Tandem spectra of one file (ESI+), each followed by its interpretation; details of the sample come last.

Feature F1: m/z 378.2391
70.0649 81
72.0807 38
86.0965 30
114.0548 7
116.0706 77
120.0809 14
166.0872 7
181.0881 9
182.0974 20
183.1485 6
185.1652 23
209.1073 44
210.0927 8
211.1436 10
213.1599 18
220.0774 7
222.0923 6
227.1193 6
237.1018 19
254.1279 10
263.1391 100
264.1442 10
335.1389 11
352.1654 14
Ranked ion formulas (unconfirmed): C20H32N3O4+ (score 0.57, explains 61%). Top candidate: [M+H]+ of C20H31N3O4. Assuming C20H32N3O4+: fragment formulas: 263.1391 C14H19N2O3+, 213.1599 C11H21N2O2+, 211.1436 C11H19N2O2+, 185.1652 C10H21N2O+, 183.1485 C10H19N2O+, 182.0974 C13H12N+, 166.0872 C9H12NO2+, 120.0809 C8H10N+, 116.0706 C5H10NO2+, 114.0548 C5H8NO2+, 86.0965 C5H12N+, 72.0807 C4H10N+, 70.0649 C4H8N+. tR 305 s.

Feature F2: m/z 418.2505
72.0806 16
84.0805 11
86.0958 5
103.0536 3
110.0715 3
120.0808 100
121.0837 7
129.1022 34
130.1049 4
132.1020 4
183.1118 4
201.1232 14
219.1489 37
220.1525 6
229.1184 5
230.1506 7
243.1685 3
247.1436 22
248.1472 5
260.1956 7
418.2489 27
Low-mass fragments fit 129.1022 C6H13N2O+, 120.0808 C8H10N+, 84.0805 C5H10N+, 72.0806 C4H10N+. Possible markers: 120.0808 (phenylalanine immonium). tR 311 s.

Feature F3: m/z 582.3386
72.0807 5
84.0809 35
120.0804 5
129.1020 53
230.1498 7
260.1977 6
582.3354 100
Ranked ion formulas (unconfirmed): C29H48N3O9+ (score 0.54, explains 100%). Top candidate: [M+H]+ of C29H47N3O9. Assuming C29H48N3O9+: assigned ions: 260.1977 C12H26N3O3+, 230.1498 C10H20N3O3+, 129.1020 C6H13N2O+, 120.0804 C8H10N+, 84.0809 C5H10N+, 72.0807 C4H10N+. tR 311 s.

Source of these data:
Organism or sample type: Burkholderia cenocepacia
Acquired on: impact II
Sample: method: positive mode, impact II; genotype: wild type; strain: K56-2; medium: synthetic CF sputum medium (SCFM2)
Title: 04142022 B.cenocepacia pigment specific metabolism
